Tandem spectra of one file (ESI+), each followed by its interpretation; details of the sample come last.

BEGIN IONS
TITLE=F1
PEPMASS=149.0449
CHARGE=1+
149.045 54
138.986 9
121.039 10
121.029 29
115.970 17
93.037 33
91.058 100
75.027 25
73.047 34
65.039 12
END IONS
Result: Fragments with one fitting formula: 121.039 C6H5N2O+. Retention time: 2.4 min.

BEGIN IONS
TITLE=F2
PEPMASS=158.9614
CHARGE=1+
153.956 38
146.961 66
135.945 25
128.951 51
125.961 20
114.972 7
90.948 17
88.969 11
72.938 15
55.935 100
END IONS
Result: Likely inorganic or metal-containing ion. Confidence 0.80. Retention time: 2.4 min.

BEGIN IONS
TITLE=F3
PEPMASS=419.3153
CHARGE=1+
149.023 96 C8H5O3+
122.104 5
85.107 8
85.102 60 C6H13+
71.086 100 C5H11+
57.071 60 C4H9+
END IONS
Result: Ion C26H43O4+, likely [M+H]+ of C26H42O4; structure open. Likely class: Benzene and substituted derivatives. Confidence 0.98. Retention time: 2.4 min.
Structure candidates for C26H42O4 [M+H]+, most likely first: Diisononyl phthalate, CC(C)CCCCCCOC(=O)c1ccccc1C(=O)OCCCCCCC(C)C, p=0.30; Bis(3,5,5-trimethylhexyl) phthalate, CC(CCOC(=O)c1ccccc1C(=O)OCCC(C)CC(C)(C)C)CC(C)(C)C, p=0.05; bis(2,4-dimethylheptyl) benzene-1,2-dicarboxylate, CCCC(C)CC(C)COC(=O)c1ccccc1C(=O)OCC(C)CC(C)CCC, p=0.03; none of these, p=0.62

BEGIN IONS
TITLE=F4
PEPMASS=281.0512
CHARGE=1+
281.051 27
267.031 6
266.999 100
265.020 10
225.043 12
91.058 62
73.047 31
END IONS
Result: Likely siloxane background ion. Confidence 0.95. Retention time: 2.5 min.

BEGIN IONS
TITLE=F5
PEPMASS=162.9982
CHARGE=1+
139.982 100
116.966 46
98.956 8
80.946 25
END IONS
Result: Likely inorganic or metal-containing ion. Confidence 0.80. Retention time: 2.5 min.

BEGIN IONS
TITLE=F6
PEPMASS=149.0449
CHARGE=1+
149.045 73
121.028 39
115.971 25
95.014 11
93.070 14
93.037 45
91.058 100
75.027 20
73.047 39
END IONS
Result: Losses from the precursor: 3 H2O to 95.014. Retention time: 2.5 min.

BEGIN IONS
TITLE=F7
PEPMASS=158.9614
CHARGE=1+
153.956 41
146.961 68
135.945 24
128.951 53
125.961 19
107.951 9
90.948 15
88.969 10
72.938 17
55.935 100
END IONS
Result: Likely inorganic or metal-containing ion. Confidence 0.80. Retention time: 2.5 min.

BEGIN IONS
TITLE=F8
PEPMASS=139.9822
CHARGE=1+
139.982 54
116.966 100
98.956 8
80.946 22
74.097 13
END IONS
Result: Likely inorganic or metal-containing ion. Confidence 0.80. Retention time: 2.5 min.

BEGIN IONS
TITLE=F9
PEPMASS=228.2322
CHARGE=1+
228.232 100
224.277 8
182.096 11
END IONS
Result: Ion formula probably C14H30NO+. A better scan would help confirm this. Retention time: 2.5 min.

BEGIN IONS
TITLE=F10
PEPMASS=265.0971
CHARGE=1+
265.097 100 C16H13N2O2+ precursor
247.087 12 C16H11N2O+
235.087 2 C15H11N2O+
219.091 2 C15H11N2+
207.092 4 C14H11N2+
206.084 16 C14H10N2+•
185.071 1 C11H9N2O+
END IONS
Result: Likely Perlolyrine, OCc1ccc(-c2nccc3c2[nH]c2ccccc23)o1 (C16H12N2O2, [M+H]+). Confidence 0.73. Retention time: 2.5 min.
Structure candidates for C16H12N2O2 [M+H]+, most likely first: Perlolyrine, OCc1ccc(-c2nccc3c2[nH]c2ccccc23)o1, p=0.73; none of these, p=0.27

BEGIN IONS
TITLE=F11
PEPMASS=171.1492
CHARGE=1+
171.149 83 C9H19N2O+ precursor
100.113 12 C6H14N+
89.071 100 C3H9N2O+
83.086 25 C6H11+
72.045 84 C3H6NO+
55.055 9 C4H7+
END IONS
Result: Ion C9H19N2O+, likely [M+H]+ of C9H18N2O; structure open. Confidence 0.90. Retention time: 2.5 min.
Structure candidates for C9H18N2O [M+H]+, most likely first: 3-Cyclohexyl-1,1-dimethylurea, CN(C)C(=O)NC1CCCCC1, p=0.28; none of these, p=0.72

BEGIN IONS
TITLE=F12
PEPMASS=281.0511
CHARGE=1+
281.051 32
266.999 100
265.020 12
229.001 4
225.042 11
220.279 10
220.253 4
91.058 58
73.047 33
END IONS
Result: Likely siloxane background ion. Confidence 0.95. Retention time: 2.6 min.

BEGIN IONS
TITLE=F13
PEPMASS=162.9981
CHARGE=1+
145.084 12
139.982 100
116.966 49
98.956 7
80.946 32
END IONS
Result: Likely inorganic or metal-containing ion. Confidence 0.80. Retention time: 2.6 min.

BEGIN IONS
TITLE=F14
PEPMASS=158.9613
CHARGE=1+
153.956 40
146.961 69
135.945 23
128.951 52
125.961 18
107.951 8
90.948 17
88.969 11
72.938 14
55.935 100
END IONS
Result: Likely inorganic or metal-containing ion. Confidence 0.80. Retention time: 2.6 min.

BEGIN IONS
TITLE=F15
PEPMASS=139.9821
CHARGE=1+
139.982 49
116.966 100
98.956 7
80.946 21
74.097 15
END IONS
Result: Likely inorganic or metal-containing ion. Confidence 0.80. Retention time: 2.6 min.

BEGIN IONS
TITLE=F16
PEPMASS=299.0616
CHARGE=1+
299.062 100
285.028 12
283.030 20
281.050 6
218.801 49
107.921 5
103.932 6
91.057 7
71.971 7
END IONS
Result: Ion formula probably C12H16N2O3PS+. A better scan would help confirm this. Retention time: 2.6 min.

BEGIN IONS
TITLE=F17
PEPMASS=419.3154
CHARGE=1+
303.329 5
221.848 18
149.023 83 C8H5O3+
85.102 43 C6H13+
71.086 100 C5H11+
57.071 52 C4H9+
END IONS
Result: Ion C26H43O4+, likely [M+H]+ of C26H42O4; structure open. Likely class: Benzene and substituted derivatives. Confidence 0.97. Retention time: 2.6 min.
Structure candidates for C26H42O4 [M+H]+, most likely first: Diisononyl phthalate, CC(C)CCCCCCOC(=O)c1ccccc1C(=O)OCCCCCCC(C)C, p=0.30; Bis(3,5,5-trimethylhexyl) phthalate, CC(CCOC(=O)c1ccccc1C(=O)OCCC(C)CC(C)(C)C)CC(C)(C)C, p=0.05; bis(2,4-dimethylheptyl) benzene-1,2-dicarboxylate, CCCC(C)CC(C)COC(=O)c1ccccc1C(=O)OCC(C)CC(C)CCC, p=0.03; none of these, p=0.62

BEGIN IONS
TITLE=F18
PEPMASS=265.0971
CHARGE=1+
265.097 100 C16H13N2O2+ precursor
248.093 1
247.087 13 C16H11N2O+
235.087 2 C15H11N2O+
223.837 2
219.091 3
207.092 4 C14H11N2+
206.084 18 C14H10N2+•
185.071 1 C11H9N2O+
END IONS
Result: Likely Perlolyrine, OCc1ccc(-c2nccc3c2[nH]c2ccccc23)o1 (C16H12N2O2, [M+H]+). Confidence 0.73. Retention time: 2.6 min.
Structure candidates for C16H12N2O2 [M+H]+, most likely first: Perlolyrine, OCc1ccc(-c2nccc3c2[nH]c2ccccc23)o1, p=0.73; none of these, p=0.27

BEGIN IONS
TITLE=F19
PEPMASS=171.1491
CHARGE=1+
171.149 91 C9H19N2O+ precursor
100.113 16 C6H14N+
89.071 100 C3H9N2O+
83.086 29 C6H11+
72.045 91 C3H6NO+
55.055 11 C4H7+
END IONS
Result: Ion C9H19N2O+, likely [M+H]+ of C9H18N2O; structure open. Confidence 0.90. Retention time: 2.6 min.
Structure candidates for C9H18N2O [M+H]+, most likely first: 3-Cyclohexyl-1,1-dimethylurea, CN(C)C(=O)NC1CCCCC1, p=0.28; none of these, p=0.72

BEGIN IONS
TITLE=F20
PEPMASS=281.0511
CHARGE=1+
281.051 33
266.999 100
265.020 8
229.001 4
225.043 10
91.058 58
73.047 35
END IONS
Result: Likely siloxane background ion. Confidence 0.95. Retention time: 2.7 min.

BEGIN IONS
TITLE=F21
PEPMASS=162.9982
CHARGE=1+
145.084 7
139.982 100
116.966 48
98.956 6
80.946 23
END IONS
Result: Likely inorganic or metal-containing ion. Confidence 0.80. Retention time: 2.7 min.

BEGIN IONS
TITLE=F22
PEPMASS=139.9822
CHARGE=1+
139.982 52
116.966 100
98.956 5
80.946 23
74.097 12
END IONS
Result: Likely inorganic or metal-containing ion. Confidence 0.65. Retention time: 2.7 min.

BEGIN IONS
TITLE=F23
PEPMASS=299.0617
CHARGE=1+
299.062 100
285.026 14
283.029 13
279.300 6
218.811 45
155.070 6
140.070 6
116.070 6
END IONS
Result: Ion formula probably C12H16N2O3PS+. A better scan would help confirm this. Retention time: 2.7 min.

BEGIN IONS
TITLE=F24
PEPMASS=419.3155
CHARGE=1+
215.152 5
149.023 82 C8H5O3+
85.102 55 C6H13+
71.086 100 C5H11+
57.071 42 C4H9+
END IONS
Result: Ion C26H43O4+, likely [M+H]+ of C26H42O4; structure open. Likely class: Benzene and substituted derivatives. Confidence 0.98. Retention time: 2.7 min.
Structure candidates for C26H42O4 [M+H]+, most likely first: Diisononyl phthalate, CC(C)CCCCCCOC(=O)c1ccccc1C(=O)OCCCCCCC(C)C, p=0.30; Bis(3,5,5-trimethylhexyl) phthalate, CC(CCOC(=O)c1ccccc1C(=O)OCCC(C)CC(C)(C)C)CC(C)(C)C, p=0.05; bis(2,4-dimethylheptyl) benzene-1,2-dicarboxylate, CCCC(C)CC(C)COC(=O)c1ccccc1C(=O)OCC(C)CC(C)CCC, p=0.03; none of these, p=0.62

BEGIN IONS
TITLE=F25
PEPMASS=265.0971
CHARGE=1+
265.097 100 C16H13N2O2+ precursor
247.086 14 C16H11N2O+
235.088 2 C15H11N2O+
223.858 2
223.836 2
219.091 3
207.092 4 C14H11N2+
206.084 17 C14H10N2+•
118.852 1
116.076 1
END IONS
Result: Likely Perlolyrine, OCc1ccc(-c2nccc3c2[nH]c2ccccc23)o1 (C16H12N2O2, [M+H]+). Confidence 0.71. Retention time: 2.7 min.
Structure candidates for C16H12N2O2 [M+H]+, most likely first: Perlolyrine, OCc1ccc(-c2nccc3c2[nH]c2ccccc23)o1, p=0.71; none of these, p=0.29

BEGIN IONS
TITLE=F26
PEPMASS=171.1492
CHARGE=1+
171.149 89 C9H19N2O+ precursor
100.113 15 C6H14N+
97.101 5 C7H13+
89.071 100 C3H9N2O+
83.086 29 C6H11+
72.045 93 C3H6NO+
55.055 21 C4H7+
END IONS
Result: Ion C9H19N2O+, likely [M+H]+ of C9H18N2O; structure open. Confidence 0.89. Retention time: 2.7 min.
Structure candidates for C9H18N2O [M+H]+, most likely first: 3-Cyclohexyl-1,1-dimethylurea, CN(C)C(=O)NC1CCCCC1, p=0.28; none of these, p=0.72

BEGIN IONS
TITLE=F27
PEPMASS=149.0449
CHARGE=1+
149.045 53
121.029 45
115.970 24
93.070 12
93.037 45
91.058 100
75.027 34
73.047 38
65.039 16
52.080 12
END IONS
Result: No confident match or formula. Retention time: 2.7 min.

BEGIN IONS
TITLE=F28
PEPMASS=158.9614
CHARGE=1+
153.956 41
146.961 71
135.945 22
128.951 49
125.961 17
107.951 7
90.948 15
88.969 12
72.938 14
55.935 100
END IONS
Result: Likely inorganic or metal-containing ion. Confidence 0.80. Retention time: 2.8 min.

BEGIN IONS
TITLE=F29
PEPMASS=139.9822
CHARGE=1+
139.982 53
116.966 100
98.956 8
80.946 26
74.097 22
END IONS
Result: Likely inorganic or metal-containing ion. Confidence 0.80. Retention time: 2.8 min.

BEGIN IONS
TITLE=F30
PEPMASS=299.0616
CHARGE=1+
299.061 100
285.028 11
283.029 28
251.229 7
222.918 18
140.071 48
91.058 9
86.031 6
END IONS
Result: Ion formula probably C12H16N2O3PS+. A better scan would help confirm this. Retention time: 2.8 min.

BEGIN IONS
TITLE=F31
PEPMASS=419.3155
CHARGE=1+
404.253 4
357.287 5
149.023 79 C8H5O3+
85.102 46 C6H13+
71.929 5
71.086 100 C5H11+
57.071 54 C4H9+
END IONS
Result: Ion C26H43O4+, likely [M+H]+ of C26H42O4; structure open. Likely class: Benzene and substituted derivatives. Confidence 0.98. Retention time: 2.8 min.
Structure candidates for C26H42O4 [M+H]+, most likely first: Diisononyl phthalate, CC(C)CCCCCCOC(=O)c1ccccc1C(=O)OCCCCCCC(C)C, p=0.30; Bis(3,5,5-trimethylhexyl) phthalate, CC(CCOC(=O)c1ccccc1C(=O)OCCC(C)CC(C)(C)C)CC(C)(C)C, p=0.05; bis(2,4-dimethylheptyl) benzene-1,2-dicarboxylate, CCCC(C)CC(C)COC(=O)c1ccccc1C(=O)OCC(C)CC(C)CCC, p=0.03; none of these, p=0.62

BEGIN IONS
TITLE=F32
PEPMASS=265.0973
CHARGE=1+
265.097 100 C16H13N2O2+ precursor
249.720 2
247.087 14 C16H11N2O+
235.085 2
223.181 5
207.092 3 C14H11N2+
206.084 20 C14H10N2+•
185.071 2 C11H9N2O+
164.062 2
161.025 2
END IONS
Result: Likely Perlolyrine, OCc1ccc(-c2nccc3c2[nH]c2ccccc23)o1 (C16H12N2O2, [M+H]+). Confidence 0.70. Retention time: 2.8 min.
Structure candidates for C16H12N2O2 [M+H]+, most likely first: Perlolyrine, OCc1ccc(-c2nccc3c2[nH]c2ccccc23)o1, p=0.70; none of these, p=0.30

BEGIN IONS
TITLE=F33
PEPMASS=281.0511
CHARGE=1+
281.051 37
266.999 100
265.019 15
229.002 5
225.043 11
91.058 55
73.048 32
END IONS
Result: Likely siloxane background ion. Confidence 0.95. Retention time: 2.8 min.

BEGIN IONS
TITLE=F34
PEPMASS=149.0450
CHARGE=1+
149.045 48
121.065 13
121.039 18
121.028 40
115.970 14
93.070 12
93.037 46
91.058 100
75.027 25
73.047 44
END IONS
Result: Not annotated. Retention time: 2.8 min.

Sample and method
The study covers: Botrytis cinerea, Bacillus subtilis
Acquired on: Q Exactive HF
Study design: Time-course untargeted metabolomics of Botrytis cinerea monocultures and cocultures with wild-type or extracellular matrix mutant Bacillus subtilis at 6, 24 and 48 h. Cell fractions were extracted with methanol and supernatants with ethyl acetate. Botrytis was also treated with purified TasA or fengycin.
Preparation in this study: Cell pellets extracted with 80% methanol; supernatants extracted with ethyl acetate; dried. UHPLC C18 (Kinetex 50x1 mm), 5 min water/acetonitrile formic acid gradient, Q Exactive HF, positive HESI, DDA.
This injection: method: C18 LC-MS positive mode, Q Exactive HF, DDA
Title: Botrytis-Bacillus - Interaction
Tags: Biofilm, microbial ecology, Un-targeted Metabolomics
